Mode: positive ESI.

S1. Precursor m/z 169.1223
strong (>30%): 81.0705 [C6H9+ (C4H8O2 lost)] 83.0497 [C5H7O+ (C5H10O lost)] 101.0602 [C5H9O2+ (C5H8 lost)] 129.0548
medium (5-30%): 72.0815 79.0549 [C6H7+ (C4H10O2 lost)] 82.0738 83.0772 83.0860 [C6H11+ (C4H6O2 lost)] 84.0451 93.0704 [C7H9+ (C3H8O2 lost)] 97.0652 [C6H9O+ (C4H8O lost)] 97.1017 [C7H13+ (C3H4O2 lost)] 107.0858 [C8H11+ (C2H6O2 lost)] 109.1015 [C8H13+ (C2H4O2 lost)] 111.0444 [C6H7O2+ (C4H10 lost)] 123.1170 [C9H15+ (CH2O2 lost)] 125.0963 [C8H13O+ (C2H4O lost)] 125.1237 128.0623 129.0695 143.0857 147.0652
weak (<5%): 95.0861 [C7H11+ (C3H6O2 lost)] 111.0807 [C7H11O+ (C3H6O lost)] 111.1083 139.0029 156.0935
Call: C10H17O2+; most likely C10H16O2 as [M+H]+. No structure assigned. Elutes at 11.5 min.
Candidates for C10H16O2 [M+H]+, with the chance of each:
  cicrotoic acid, CC(=CC(=O)O)C1CCCCC1 (7%)
  cyclopentyl 2-methylbut-2-enoate, CC=C(C)C(=O)OC1CCCC1 (4%)
  something else (89%)

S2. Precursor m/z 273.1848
strong (>30%): 105.0703 [C8H9+] 106.0736
medium (5-30%): 159.0680 246.1489
weak (<5%): 79.0549 95.0497 103.0547 117.0704 118.0733 160.0752 206.0449 228.1031 246.1138
Call: C18H25O2+; most likely C18H24O2 as [M+H]+. No structure assigned. Elutes at 11.5 min.

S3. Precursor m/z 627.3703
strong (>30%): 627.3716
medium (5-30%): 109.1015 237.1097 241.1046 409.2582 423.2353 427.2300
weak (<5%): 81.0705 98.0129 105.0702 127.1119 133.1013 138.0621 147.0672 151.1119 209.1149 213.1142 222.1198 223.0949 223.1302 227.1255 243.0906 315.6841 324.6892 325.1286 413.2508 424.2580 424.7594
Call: Small ions: 151.1119 C10H15O+, 147.0672 C7H7N4+, 133.1013 C10H13+, 127.1119 C8H15O+, 109.1015 C8H13+, 105.0702 C8H9+, 81.0705 C6H9+. Elutes at 11.5 min.

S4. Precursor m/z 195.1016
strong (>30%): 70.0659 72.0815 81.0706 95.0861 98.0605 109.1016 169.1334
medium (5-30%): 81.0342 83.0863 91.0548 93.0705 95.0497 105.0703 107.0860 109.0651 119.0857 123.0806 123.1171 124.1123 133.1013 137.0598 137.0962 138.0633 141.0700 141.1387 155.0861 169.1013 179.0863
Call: Losses from the precursor: 3 H2O to 141.0700, C3H2O3 to 109.1016. Small ions: 137.0962 C9H13O+, 133.1013 C10H13+, 123.1171 C9H15+, 123.0806 C8H11O+, 119.0857 C9H11+, 109.1016 C8H13+, 109.0651 C7H9O+, 107.0860 C8H11+, 105.0703 C8H9+, 95.0861 C7H11+, 95.0497 C6H7O+, 93.0705 C7H9+, 91.0548 C7H7+, 83.0863 C6H11+, 81.0706 C6H9+, 81.0342 C5H5O+, 72.0815 C4H10N+, 70.0659 C4H8N+. Commonly read as 70.0659 (proline immonium), though other structures fit. Elutes at 11.6 min.

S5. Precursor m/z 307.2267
strong (>30%): 79.0549 [C6H7+] 81.0705 [C6H9+] 91.0548 [C7H7+] 93.0704 [C7H9+] 95.0860 [C7H11+] 105.0703 [C8H9+] 107.0859 [C8H11+] 109.1015 [C8H13+] 121.1014 [C9H13+] 135.1170 [C10H15+] 149.1326 [C11H17+] 277.2162 [C18H29O2+ (CH2O lost)]
medium (5-30%): 71.0862 [C5H11+] 83.0861 [C6H11+] 95.0497 [C6H7O+] 97.0653 [C6H9O+] 97.1016 [C7H13+] 99.0809 [C6H11O+] 111.0808 [C7H11O+] 119.0859 [C9H11+] 123.1171 [C9H15+] 125.0964 [C8H13O+] 133.1013 [C10H13+] 147.1169 [C11H15+] 151.1119 [C10H15O+] 161.1326 [C12H17+] 165.1276 [C11H17O+] 259.2055 [C18H27O+ (CH4O2 lost)]
Call: Tentatively the lipid MG 16:3 (C19H32O4, [M+H-H2O]+). Elutes at 11.6 min.

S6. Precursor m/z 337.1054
strong (>30%): 105.0703 [C8H9+]
medium (5-30%): 79.0549 [C6H7+] 81.0705 [C6H9+] 91.0548 [C7H7+] 93.0704 [C7H9+] 95.0497 [C6H7O+] 95.0861 [C7H11+] 107.0860 [C8H11+] 108.0447 109.1016 [C8H13+] 119.0859 [C9H11+] 121.1015 [C9H13+] 133.1012 [C10H13+] 134.0966 136.1124 174.0677 175.0755 [C11H11O2+] 182.0816 196.1123 203.0705 [C12H11O3+] 206.0446 231.0652 [C13H11O4+] 249.0749 [C11H14NaO5+ (C7H4 lost)] 291.0846 305.2185 337.1044 [C18H18NaO5+ (precursor)]
weak (<5%): 106.0738 291.1349
Call: Ion formula probably C18H18NaO5+. The call may need more than this one scan. Elutes at 11.6 min.

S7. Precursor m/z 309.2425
strong (>30%): 81.0705 [C6H9+] 83.0861 [C6H11+] 95.0860 [C7H11+] 107.0859 [C8H11+] 109.1016 [C8H13+] 130.0653 207.0653 247.0865 281.0921 293.0919
medium (5-30%): 83.0498 [C5H7O+] 93.0704 [C7H9+] 97.1016 [C7H13+] 99.0809 [C6H11O+] 105.0703 [C8H9+] 111.0445 [C6H7O2+] 121.1014 [C9H13+] 123.1170 [C9H15+] 133.1014 [C10H13+] 135.1169 [C10H15+] 149.1324 [C11H17+] 152.1068 209.1074 221.1072 223.1318 235.0868 279.2314 293.2113 [C18H29O3+ (CH4 lost)]
Call: Composition C19H33O3+; not identified further. Elutes at 11.7 min.

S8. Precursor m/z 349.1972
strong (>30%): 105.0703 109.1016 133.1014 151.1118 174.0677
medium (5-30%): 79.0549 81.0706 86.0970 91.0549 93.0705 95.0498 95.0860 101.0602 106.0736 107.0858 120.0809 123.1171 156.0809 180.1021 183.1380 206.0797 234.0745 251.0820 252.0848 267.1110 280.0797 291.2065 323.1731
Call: Small ions: 151.1118 C10H15O+, 133.1014 C10H13+, 123.1171 C9H15+, 120.0809 C8H10N+, 109.1016 C8H13+, 107.0858 C8H11+, 105.0703 C8H9+, 101.0602 C5H9O2+, 95.0860 C7H11+, 95.0498 C6H7O+, 93.0705 C7H9+, 91.0549 C7H7+, 86.0970 C5H12N+, 81.0706 C6H9+, 79.0549 C6H7+. Commonly read as 91.0549 (benzyl or tropylium), 86.0970 (leucine or isoleucine immonium), though other structures fit. Elutes at 11.7 min.

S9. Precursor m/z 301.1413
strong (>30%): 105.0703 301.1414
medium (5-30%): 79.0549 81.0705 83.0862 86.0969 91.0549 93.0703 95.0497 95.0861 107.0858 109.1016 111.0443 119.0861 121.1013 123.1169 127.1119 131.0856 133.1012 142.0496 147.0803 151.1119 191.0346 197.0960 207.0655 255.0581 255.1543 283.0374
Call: Small ions: 151.1119 C10H15O+, 133.1012 C10H13+, 131.0856 C10H11+, 127.1119 C8H15O+, 123.1169 C9H15+, 121.1013 C9H13+, 119.0861 C9H11+, 111.0443 C6H7O2+, 109.1016 C8H13+, 107.0858 C8H11+, 105.0703 C8H9+, 95.0861 C7H11+, 95.0497 C6H7O+, 93.0703 C7H9+, 91.0549 C7H7+, 86.0969 C5H12N+, 83.0862 C6H11+, 81.0705 C6H9+, 79.0549 C6H7+. Elutes at 11.7 min.

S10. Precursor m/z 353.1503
strong (>30%): 108.0448 [C6H6NO+] 138.0551 [C7H8NO2+] 154.0500 [C7H8NO3+] 162.0915 [C10H12NO+] 166.0500 [C8H8NO3+] 253.0859 [C16H13O3+] 337.0710
medium (5-30%): 81.0705 [C6H9+] 105.0703 [C8H9+] 109.1016 [C8H13+] 112.0397 [C5H6NO2+] 134.0965 [C9H12N+] 144.0809 [C10H10N+] 146.0602 [C9H8NO+] 148.0759 [C9H10NO+] 174.0916 [C11H12NO+] 174.1277 [C12H16N+] 202.0865 [C12H12NO2+] 210.0677 [C14H10O2+•] 215.1306 [C14H17NO+•] 228.0850 238.0621 [C15H10O3+•] 254.1177 [C16H16NO2+ (C4H5NO2 lost)] 256.0799 271.1434 281.0805 309.1613 [C19H21N2O2+ (CO2 lost)] 337.1547
Call: Ion formula probably C20H21N2O4+. This scan alone may not settle the call. Elutes at 11.7 min.

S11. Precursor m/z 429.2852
strong (>30%): 81.0705 [C6H9+] 105.0703 [C8H9+] 109.1016 [C8H13+] 123.1171 [C9H15+] 133.1013 [C10H13+] 151.1119 [C10H15O+]
medium (5-30%): 79.0549 [C6H7+] 83.0498 [C5H7O+] 83.0863 [C6H11+] 85.0655 [C5H9O+] 91.0548 [C7H7+] 93.0704 [C7H9+] 95.0497 [C6H7O+] 95.0860 [C7H11+] 107.0860 [C8H11+] 109.0652 [C7H9O+] 121.0650 [C8H9O+] 127.1120 [C8H15O+] 151.0756 [C9H11O2+] 169.1225 [C10H17O2+] 183.1382 [C11H19O2+] 201.1490 [C11H21O3+] 411.1555
weak (<5%): 101.0604 [C5H9O2+] 131.0860 141.1274 201.1279 [C14H17O+] 369.2647
Call: C23H41O7+; most likely C23H40O7 as [M+H]+. No structure assigned. Elutes at 11.8 min.
Candidates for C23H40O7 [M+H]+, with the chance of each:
  CCCCCC(CC(O)CC(=O)OC(CC=CC(=O)OC)CCCCC)OC(C)=O (in silico) (6%)
  CCCCCC1CC(OC)CC(=O)OC(CCCCC)CC(OC(C)=O)CC(=O)O1 (in silico) (4%)
  something else (90%)

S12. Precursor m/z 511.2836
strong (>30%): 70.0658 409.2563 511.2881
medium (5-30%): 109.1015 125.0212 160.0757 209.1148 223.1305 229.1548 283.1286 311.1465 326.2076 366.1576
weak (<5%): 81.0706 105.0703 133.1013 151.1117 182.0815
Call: Small ions: 109.1015 C8H13+, 70.0658 C4H8N+. Commonly read as 70.0658 (proline immonium), though other structures fit. Elutes at 11.8 min.

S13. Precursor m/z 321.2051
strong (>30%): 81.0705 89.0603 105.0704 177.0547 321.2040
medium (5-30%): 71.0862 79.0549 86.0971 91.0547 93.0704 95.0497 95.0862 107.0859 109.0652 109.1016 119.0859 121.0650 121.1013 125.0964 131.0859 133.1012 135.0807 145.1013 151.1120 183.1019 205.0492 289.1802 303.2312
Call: Losses from the precursor: CH4O to 289.1802. Small ions: 151.1120 C10H15O+, 145.1013 C11H13+, 135.0807 C9H11O+, 133.1012 C10H13+, 131.0859 C10H11+, 125.0964 C8H13O+, 121.1013 C9H13+, 121.0650 C8H9O+, 119.0859 C9H11+, 109.1016 C8H13+, 109.0652 C7H9O+, 107.0859 C8H11+, 105.0704 C8H9+, 95.0862 C7H11+, 95.0497 C6H7O+, 93.0704 C7H9+, 91.0547 C7H7+, 89.0603 C4H9O2+, 86.0971 C5H12N+, 81.0705 C6H9+, 79.0549 C6H7+, 71.0862 C5H11+. Commonly read as 91.0547 (benzyl or tropylium), 89.0603 (polyethylene glycol unit), 86.0971 (leucine or isoleucine immonium), though other structures fit. Elutes at 11.9 min.

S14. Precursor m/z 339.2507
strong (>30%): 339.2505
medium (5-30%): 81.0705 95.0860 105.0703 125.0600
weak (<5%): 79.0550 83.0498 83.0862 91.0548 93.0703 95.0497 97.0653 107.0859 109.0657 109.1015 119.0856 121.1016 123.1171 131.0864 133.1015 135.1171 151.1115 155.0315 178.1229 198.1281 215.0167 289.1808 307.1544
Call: Small ions: 135.1171 C10H15+, 133.1015 C10H13+, 131.0864 C10H11+, 125.0600 C7H9O2+, 123.1171 C9H15+, 121.1016 C9H13+, 119.0856 C9H11+, 109.1015 C8H13+, 107.0859 C8H11+, 105.0703 C8H9+, 97.0653 C6H9O+, 95.0860 C7H11+, 95.0497 C6H7O+, 93.0703 C7H9+, 91.0548 C7H7+, 83.0862 C6H11+, 83.0498 C5H7O+, 81.0705 C6H9+, 79.0550 C6H7+. Commonly read as 91.0548 (benzyl or tropylium), though other structures fit. Elutes at 11.9 min.

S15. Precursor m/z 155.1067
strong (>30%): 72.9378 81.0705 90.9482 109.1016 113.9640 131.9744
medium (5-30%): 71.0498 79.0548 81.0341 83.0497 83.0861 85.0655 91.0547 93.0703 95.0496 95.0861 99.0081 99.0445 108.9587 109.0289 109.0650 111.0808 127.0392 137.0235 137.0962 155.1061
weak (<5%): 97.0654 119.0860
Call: C9H15O2+; most likely C9H14O2 as [M+H]+. No structure assigned. Much of the strong signal is not assigned to this ion. Elutes at 11.9 min.

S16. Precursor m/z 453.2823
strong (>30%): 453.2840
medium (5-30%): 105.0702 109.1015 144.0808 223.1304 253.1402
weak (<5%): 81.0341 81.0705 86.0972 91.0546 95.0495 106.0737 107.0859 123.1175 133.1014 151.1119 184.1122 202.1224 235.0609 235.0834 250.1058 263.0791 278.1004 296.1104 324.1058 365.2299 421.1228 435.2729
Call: Small ions: 151.1119 C10H15O+, 144.0808 C10H10N+, 133.1014 C10H13+, 123.1175 C9H15+, 109.1015 C8H13+, 107.0859 C8H11+, 105.0702 C8H9+, 95.0495 C6H7O+, 91.0546 C7H7+, 86.0972 C5H12N+, 81.0705 C6H9+, 81.0341 C5H5O+. Elutes at 11.9 min.

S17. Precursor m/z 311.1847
strong (>30%): 83.0498 [C5H7O+] 109.1015 [C8H13+] 111.0444 [C6H7O2+] 133.1013 [C10H13+] 196.0064
medium (5-30%): 79.0549 [C6H7+] 81.0705 [C6H9+] 91.0548 [C7H7+] 93.0704 [C7H9+] 95.0496 [C6H7O+] 95.0860 [C7H11+] 105.0703 [C8H9+] 106.0292 107.0859 [C8H11+] 123.1170 [C9H15+] 127.1119 [C8H15O+] 129.0548 [C6H9O3+] 151.1118 [C10H15O+] 211.1330 [C12H19O3+] 247.0173 265.0280 293.0230 293.2123 311.1867 [C17H27O5+ (precursor)]
weak (<5%): 70.0294 85.0654 183.1382 [C11H19O2+] 195.0224
Call: Ion formula probably C17H27O5+. This ion alone may not settle the call. Elutes at 12.0 min.

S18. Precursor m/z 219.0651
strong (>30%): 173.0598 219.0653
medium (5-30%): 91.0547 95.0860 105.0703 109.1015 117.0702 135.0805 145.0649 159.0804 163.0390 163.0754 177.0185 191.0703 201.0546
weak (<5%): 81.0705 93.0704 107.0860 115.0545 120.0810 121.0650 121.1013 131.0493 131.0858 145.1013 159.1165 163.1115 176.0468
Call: Formula candidates: C12H11O4+ (score 0.80, explains 88%). Top candidate: [M+H]+ of C12H10O4. Assuming C12H11O4+: peaks explained: 201.0546 C12H9O3+, 191.0703 C11H11O3+, 177.0185 C9H5O4+, 173.0598 C11H9O2+, 163.0754 C10H11O2+, 163.0390 C9H7O3+, 145.0649 C10H9O+, 135.0805 C9H11O+, 131.0858 C10H11+, 131.0493 C9H7O+, 121.0650 C8H9O+, 117.0702 C9H9+, 115.0545 C9H7+, 105.0703 C8H9+, 91.0547 C7H7+. Losses from the precursor: H2O to 201.0546, CO to 191.0703, CH2O2 to 173.0598, C2H2O3 to 145.0649. Elutes at 12.0 min.

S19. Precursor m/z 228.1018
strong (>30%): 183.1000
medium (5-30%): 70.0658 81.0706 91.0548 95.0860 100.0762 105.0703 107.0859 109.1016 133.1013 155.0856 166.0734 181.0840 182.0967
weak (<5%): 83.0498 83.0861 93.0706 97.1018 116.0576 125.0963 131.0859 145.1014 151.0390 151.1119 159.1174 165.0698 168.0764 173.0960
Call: Ion formula probably C14H14NO2+. The call may need more than this one scan. Much of the strong signal is not assigned to this ion. Elutes at 12.1 min.

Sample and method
Study organism: Streptomyces
Acquired on: Q Exactive
Study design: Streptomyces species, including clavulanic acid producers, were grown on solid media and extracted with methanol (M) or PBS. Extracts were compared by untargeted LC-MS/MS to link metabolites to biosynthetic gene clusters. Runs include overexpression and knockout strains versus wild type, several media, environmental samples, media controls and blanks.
Genotype: wild type
Extract: methanol
Dataset: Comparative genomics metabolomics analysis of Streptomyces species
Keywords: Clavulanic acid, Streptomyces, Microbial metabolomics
